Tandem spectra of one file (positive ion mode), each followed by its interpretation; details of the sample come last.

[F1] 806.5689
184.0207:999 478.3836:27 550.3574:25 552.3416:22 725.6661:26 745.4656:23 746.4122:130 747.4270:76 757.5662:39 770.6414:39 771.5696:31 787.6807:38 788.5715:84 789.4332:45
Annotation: Best ion formula, uncertain: C46H81NO8P+. This scan alone may not settle the call. Elutes at 1106 s.

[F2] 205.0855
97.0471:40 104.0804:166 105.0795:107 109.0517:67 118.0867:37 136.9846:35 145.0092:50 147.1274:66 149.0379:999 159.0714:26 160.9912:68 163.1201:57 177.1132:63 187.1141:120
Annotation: Best ion formula, uncertain: C12H13O3+. Elutes at 1074 s.

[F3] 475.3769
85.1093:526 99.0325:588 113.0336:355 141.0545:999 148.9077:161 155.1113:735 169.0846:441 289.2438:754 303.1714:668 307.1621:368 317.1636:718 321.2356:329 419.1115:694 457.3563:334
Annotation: Best ion formula, uncertain: C30H51O4+. This scan alone may not settle the call. Much of the strong signal is not assigned to this ion. Elutes at 1041 s.

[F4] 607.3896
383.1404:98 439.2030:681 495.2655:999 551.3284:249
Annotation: Ion C38H56O4P+, likely [M+H]+ of C38H55O4P; structure open. Estimated probability 0.88. Elutes at 1090 s.
Ranked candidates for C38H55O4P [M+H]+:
  CC(C)(C)c1ccc(OP(=O)(Oc2ccc(C(C)(C)C)cc2C(C)(C)C)Oc2ccc(C(C)(C)C)cc2C(C)(C)C)cc1 (in silico) (0.16)
  (2-tert-butylphenyl) bis(2,4-ditert-butylphenyl) phosphate, CC(C)(C)c1ccc(OP(=O)(Oc2ccccc2C(C)(C)C)Oc2ccc(C(C)(C)C)cc2C(C)(C)C)c(C(C)(C)C)c1 (0.04)
  not listed (0.80)
Annotated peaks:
  383.1404 C22H24O4P+
  439.2030 C26H32O4P+
  495.2655 C30H40O4P+
  551.3284 C34H48O4P+ (C4H8 lost)

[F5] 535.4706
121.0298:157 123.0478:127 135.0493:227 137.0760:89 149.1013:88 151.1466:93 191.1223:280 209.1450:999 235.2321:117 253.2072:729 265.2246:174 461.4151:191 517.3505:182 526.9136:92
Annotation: The ion is C34H63O4+. This scan alone may not settle the call. Much of the strong signal is not assigned to this ion. Elutes at 1079 s.

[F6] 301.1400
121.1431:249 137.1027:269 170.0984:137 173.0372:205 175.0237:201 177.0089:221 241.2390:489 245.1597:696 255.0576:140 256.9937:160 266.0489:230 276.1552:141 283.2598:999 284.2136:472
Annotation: The ion is C16H22NaO4+. Another ion of the same compound would help confirm this. Elutes at 1042 s.

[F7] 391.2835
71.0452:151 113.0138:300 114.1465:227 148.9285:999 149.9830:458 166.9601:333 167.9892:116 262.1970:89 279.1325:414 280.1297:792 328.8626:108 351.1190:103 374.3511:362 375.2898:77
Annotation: Best ion formula, uncertain: C24H39O4+. Much of the strong signal is not assigned to this ion. Elutes at 1063 s.

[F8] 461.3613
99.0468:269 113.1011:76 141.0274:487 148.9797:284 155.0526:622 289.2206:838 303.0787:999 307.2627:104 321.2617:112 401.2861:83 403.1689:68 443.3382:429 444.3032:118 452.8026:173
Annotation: The ion is C29H49O4+. This scan alone may not settle the call. Much of the strong signal is not assigned to this ion. Elutes at 1036 s.

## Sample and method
MS platform: LTQ Velos ETD
Sample: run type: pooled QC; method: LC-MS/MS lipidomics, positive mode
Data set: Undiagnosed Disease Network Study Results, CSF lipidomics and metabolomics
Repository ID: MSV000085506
